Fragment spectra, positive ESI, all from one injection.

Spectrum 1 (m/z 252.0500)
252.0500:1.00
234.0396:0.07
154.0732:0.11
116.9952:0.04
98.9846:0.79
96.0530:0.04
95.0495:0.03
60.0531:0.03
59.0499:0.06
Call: Losses from the precursor: H3PO4 to 154.0732. Small ions: 59.0499 C3H7O+. Observed at 14.0 min.

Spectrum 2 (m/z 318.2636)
237.2212:0.75 "C16H29O+ loss of CH7NO3"
229.2094:0.06
219.2107:1.00 "C16H27+ loss of CH9NO4"
181.1587:0.07
177.1640:0.06
175.1136:0.06
171.1383:0.06 "C10H19O2+"
167.1432:0.13 "C11H19O+"
163.1481:0.33 "C12H19+"
153.1274:0.15 "C10H17O+"
149.1325:0.34 "C11H17+"
143.1065:0.06 "C8H15O2+"
139.1115:0.30 "C9H15O+"
137.1321:0.06 "C10H17+"
135.1165:0.30 "C10H15+"
129.0911:0.08 "C7H13O2+"
125.0962:0.11 "C8H13O+"
123.1169:0.25 "C9H15+"
121.1013:0.08 "C9H13+"
115.0755:0.06 "C6H11O2+"
111.0809:0.06 "C7H11O+"
109.1014:0.13 "C8H13+"
107.0856:0.08 "C8H11+"
98.9845:0.38
97.1015:0.11 "C7H13+"
97.0653:0.10 "C6H9O+"
95.0859:0.13 "C7H11+"
85.1017:0.23 "C6H13+"
83.0860:0.30 "C6H11+"
82.9454:0.14
81.0703:0.12 "C6H9+"
81.0651:0.06
80.9482:0.12
71.0861:0.34 "C5H11+"
69.0704:0.09 "C5H9+"
57.0706:0.31 "C4H9+"
Call: Tentative composition C17H36NO4+. Observed at 14.0 min.
Chance of each structure for C17H32O4 [M+NH4]+: 0.14 Heptadecanedioic acid, O=C(O)CCCCCCCCCCCCCCCC(=O)O; 0.86 other

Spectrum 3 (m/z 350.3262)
186.9000:0.03
151.0965:0.73 "C6H15O4+"
133.0861:0.17
120.0356:0.03
118.0983:0.03
107.0706:0.04 "C4H11O3+"
99.1173:0.03
90.0555:0.03
89.0602:1.00
85.1017:0.20 "C6H13+"
80.9484:0.16
75.0679:0.03
71.0862:0.25 "C5H11+"
67.0549:0.03
58.0018:0.03
57.0707:0.23 "C4H9+"
Call: [M+NH4]+ of C19H40O4; a weak lead is 2-[2-(2-tridecoxyethoxy)ethoxy]ethanol, CCCCCCCCCCCCCOCCOCCOCCO or something close to it. Class: Organooxygen compounds. Observed at 14.0 min.
Chance of each structure for C19H40O4 [M+NH4]+: 0.35 2-[2-(2-tridecoxyethoxy)ethoxy]ethanol, CCCCCCCCCCCCCOCCOCCOCCO; 0.07 2-[2-[2-(11-methyldodecoxy)ethoxy]ethoxy]ethanol, CC(C)CCCCCCCCCCOCCOCCOCCO; 0.58 other

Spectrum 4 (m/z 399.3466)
296.2946:0.90
284.3391:0.05
208.8029:0.06
147.0650:0.30 "C6H11O4+"
129.0547:0.99 "C6H9O3+"
127.0043:0.05
118.0282:0.05
111.0444:0.64 "C6H7O2+"
109.1015:0.08 "C8H13+"
101.0601:0.59 "C5H9O2+"
85.1018:0.54 "C6H13+"
83.0497:0.05 "C5H7O+"
81.0705:0.07 "C6H9+"
74.9218:0.05
71.0862:1.00 "C5H11+"
67.9015:0.29
57.0707:0.41 "C4H9+"
52.9052:0.04
Call: C24H47O4+; most likely C24H46O4 as [M+H]+. No structure assigned. Class: Fatty Acyls. Observed at 14.1 min.
Chance of each structure for C24H46O4 [M+H]+: 0.16 bis(7-methyloctyl) hexanedioate, CC(C)CCCCCCOC(=O)CCCCC(=O)OCCCCCCC(C)C; 0.03 dinonyl hexanedioate, CCCCCCCCCOC(=O)CCCCC(=O)OCCCCCCCCC; 0.81 other

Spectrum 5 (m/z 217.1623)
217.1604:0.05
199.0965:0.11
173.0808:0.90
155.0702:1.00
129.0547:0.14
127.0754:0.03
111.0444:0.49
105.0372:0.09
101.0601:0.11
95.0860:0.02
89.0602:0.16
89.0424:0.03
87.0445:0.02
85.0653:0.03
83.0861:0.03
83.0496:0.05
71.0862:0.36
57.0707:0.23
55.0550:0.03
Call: Small ions: 71.0862 C5H11+, 57.0707 C4H9+. Observed at 14.1 min.

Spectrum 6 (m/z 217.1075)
217.1074:0.70 "C10H17O5+ precursor"
199.0968:0.10 "C10H15O4+ loss of H2O"
173.0811:0.89 "C8H13O4+ loss of C2H4O"
155.0704:1.00 "C8H11O3+ loss of C2H6O2"
129.0550:0.15 "C6H9O3+ loss of C4H8O2"
111.0446:0.57 "C6H7O2+"
105.0375:0.10
101.0603:0.14 "C5H9O2+"
89.0603:0.17 "C4H9O2+"
89.0426:0.05
87.0447:0.03
85.0654:0.03
83.0862:0.04 "C6H11+"
83.0498:0.05 "C5H7O+"
71.0863:0.34 "C5H11+"
69.0706:0.02
67.9347:0.02
57.0708:0.23 "C4H9+"
55.0550:0.03
Call: [M+H]+ of C10H16O5; best candidate, uncertain: Lactone G (AA-DEG), O=C1CCCCC(=O)OCCOCCO1. This scan alone may not settle the call. Observed at 14.1 min.
Chance of each structure for C10H16O5 [M+H]+: 0.56 Lactone G (AA-DEG), O=C1CCCCC(=O)OCCOCCO1; 0.44 other

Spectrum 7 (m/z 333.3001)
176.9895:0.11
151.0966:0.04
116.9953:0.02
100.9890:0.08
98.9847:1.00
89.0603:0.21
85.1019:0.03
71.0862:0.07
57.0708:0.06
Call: Composition C19H41O4+; not identified further. Another ion of the same compound would help confirm this. Much of the strong signal is not assigned to this ion. Observed at 14.1 min.

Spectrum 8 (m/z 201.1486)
201.1485:0.69 "C11H21O3+ precursor"
183.1014:0.06
173.1324:0.03
159.1168:0.05
155.1066:0.03
145.1223:0.26 "C8H17O2+ loss of C3H4O"
145.1010:0.05
145.0645:0.03
137.0962:0.12 "C9H13O+ loss of C2H8O2"
127.1119:0.57 "C8H15O+ loss of C3H6O2"
123.1173:0.04 "C9H15+ loss of C2H6O3"
123.0806:0.05 "C8H11O+ loss of C3H10O2"
114.0552:0.89
111.0443:0.04
109.1014:0.15 "C8H13+ loss of C3H8O3"
107.0860:0.03
101.0601:0.11 "C5H9O2+"
99.0447:0.04
96.8907:0.03
95.0860:0.21 "C7H11+"
95.0495:0.04
93.0703:0.03
89.0602:0.24
87.0446:0.06 "C4H7O2+"
85.0653:0.04 "C5H9O+"
85.0289:0.03
83.0860:0.03
82.9454:0.70
81.0704:0.14 "C6H9+"
80.9484:0.35
74.0972:0.04
69.0705:0.04
67.0549:0.10 "C5H7+"
57.0707:1.00 "C4H9+"
57.0343:0.24 "C3H5O+"
55.0550:0.03
Call: Tentative composition C11H21O3+. The call may need more than this one scan. Observed at 14.2 min.

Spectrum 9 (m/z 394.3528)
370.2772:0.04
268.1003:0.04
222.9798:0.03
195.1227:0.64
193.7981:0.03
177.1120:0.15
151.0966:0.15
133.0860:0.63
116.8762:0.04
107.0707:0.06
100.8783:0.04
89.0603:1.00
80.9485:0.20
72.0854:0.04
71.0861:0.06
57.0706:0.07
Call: Small ions: 107.0707 C4H11O3+, 89.0603 C4H9O2+, 71.0861 C5H11+, 57.0706 C4H9+. Observed at 14.3 min.

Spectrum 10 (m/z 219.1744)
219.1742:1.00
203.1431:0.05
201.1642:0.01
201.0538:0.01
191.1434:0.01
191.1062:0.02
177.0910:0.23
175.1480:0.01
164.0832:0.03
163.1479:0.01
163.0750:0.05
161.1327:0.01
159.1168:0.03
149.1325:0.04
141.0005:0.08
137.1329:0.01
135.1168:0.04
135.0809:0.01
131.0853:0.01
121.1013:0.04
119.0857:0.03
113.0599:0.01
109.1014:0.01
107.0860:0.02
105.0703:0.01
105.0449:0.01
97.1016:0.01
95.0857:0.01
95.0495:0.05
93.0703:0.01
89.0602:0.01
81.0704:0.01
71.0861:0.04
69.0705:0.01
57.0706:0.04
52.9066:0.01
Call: Composition C15H23O+; not identified further. Observed at 14.3 min.

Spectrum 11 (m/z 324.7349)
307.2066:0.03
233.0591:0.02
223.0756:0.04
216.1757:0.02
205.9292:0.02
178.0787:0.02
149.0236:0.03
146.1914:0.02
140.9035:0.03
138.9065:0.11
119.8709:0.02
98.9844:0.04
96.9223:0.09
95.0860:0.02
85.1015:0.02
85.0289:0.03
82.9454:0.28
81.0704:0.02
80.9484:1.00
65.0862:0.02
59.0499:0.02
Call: Reads as inorganic or metal-containing ion. Observed at 14.3 min.

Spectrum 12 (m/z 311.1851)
255.1221:0.09
237.1120:1.00 "C13H17O4+ loss of C4H10O"
226.1622:0.02
223.1108:0.02
209.1171:0.97 "C12H17O3+"
191.1065:0.03
190.1188:0.02
178.1338:0.02
135.1169:0.03
123.1168:0.04 "C9H15+"
121.1015:0.04
118.8567:0.02
117.1125:0.03
109.1014:0.05 "C8H13+"
97.1016:0.08 "C7H13+"
95.0859:0.04 "C7H11+"
83.0860:0.02
82.9454:0.16
81.0704:0.05 "C6H9+"
80.9484:0.30
71.0860:0.04
69.0705:0.03
59.0499:0.05 "C3H7O+"
57.0707:0.21 "C4H9+"
Call: Tentative composition C17H27O5+. The call may need more than this one scan. Observed at 14.3 min.

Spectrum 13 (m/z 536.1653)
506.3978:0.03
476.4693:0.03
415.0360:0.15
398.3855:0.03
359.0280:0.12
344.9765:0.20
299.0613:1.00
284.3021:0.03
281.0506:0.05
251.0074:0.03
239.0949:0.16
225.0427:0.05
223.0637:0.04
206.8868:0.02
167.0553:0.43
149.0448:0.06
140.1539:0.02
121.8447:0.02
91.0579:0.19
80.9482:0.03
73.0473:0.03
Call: Reads as siloxane background ion. Observed at 14.4 min.

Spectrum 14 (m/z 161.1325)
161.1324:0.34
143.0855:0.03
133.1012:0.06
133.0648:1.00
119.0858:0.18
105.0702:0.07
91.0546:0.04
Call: Composition C12H17+; not identified further. Observed at 14.4 min.

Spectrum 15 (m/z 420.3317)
409.0968:0.04
294.0806:0.04
189.8468:0.03
171.1378:1.00 "C10H19O2+"
99.1172:0.03
98.0601:0.03
96.8894:0.03
85.1018:0.04
57.0706:0.18 "C4H9+"
Call: [M+NH4]+ of C22H42O6, probably Triethylene glycol bis(2-ethylhexanoate), CCCCC(CC)C(=O)OCCOCCOCCOC(=O)C(CC)CCCC. Observed at 14.4 min.
Chance of each structure for C22H42O6 [M+NH4]+: 0.76 Triethylene glycol bis(2-ethylhexanoate), CCCCC(CC)C(=O)OCCOCCOCCOC(=O)C(CC)CCCC; 0.24 other

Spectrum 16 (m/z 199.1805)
199.1805:0.64 "C11H23N2O+ precursor"
181.1586:0.11
181.1223:0.08
181.0862:0.05
163.1481:0.21
153.1274:0.05 "C10H17O+ loss of CH6N2"
153.0909:0.07
139.0755:0.07
135.1169:0.11 "C10H15+ loss of CH8N2O"
135.0805:0.05
125.0962:0.07 "C8H13O+ loss of C3H10N2"
123.1170:0.07 "C9H15+ loss of C2H8N2O"
121.1014:0.14 "C9H13+ loss of C2H10N2O"
111.1171:0.29 "C8H15+ loss of C3H8N2O"
111.0808:0.06 "C7H11O+ loss of C4H12N2"
109.1015:0.07 "C8H13+ loss of C3H10N2O"
107.0858:0.15 "C8H11+ loss of C3H12N2O"
100.0761:0.30 "C5H10NO+ loss of C6H13N"
97.1015:0.13 "C7H13+"
97.0652:0.05 "C6H9O+"
95.0860:0.11 "C7H11+"
93.0704:0.10 "C7H9+"
85.1017:0.04 "C6H13+"
85.0654:0.14 "C5H9O+"
83.0861:0.21 "C6H11+"
82.9455:0.36
81.0704:0.16 "C6H9+"
80.9484:0.81
74.0971:1.00 "C4H12N+"
71.0862:0.06 "C5H11+"
71.0499:0.11 "C4H7O+"
69.0706:0.47 "C5H9+"
67.0550:0.08 "C5H7+"
57.0707:0.13 "C4H9+"
57.0343:0.07 "C3H5O+"
55.0551:0.09 "C4H7+"
Call: Tentative composition C11H23N2O+. The call may need more than this one scan. Observed at 14.4 min.
Chance of each structure for C11H22N2O [M+H]+: 0.10 3-cyclohexyl-1,1-diethylurea, CCN(CC)C(=O)NC1CCCCC1; 0.90 other

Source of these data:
Mass spectrometer: Q Exactive
Study design: Spatial metabolomics of deep-sea mussel gill tissue hosting intracellular symbiotic bacteria. The UPLC-MS/MS assay profiles gill filament extracts from several Bathymodiolus and related mussel species, alongside blanks.
Run type: blank
Data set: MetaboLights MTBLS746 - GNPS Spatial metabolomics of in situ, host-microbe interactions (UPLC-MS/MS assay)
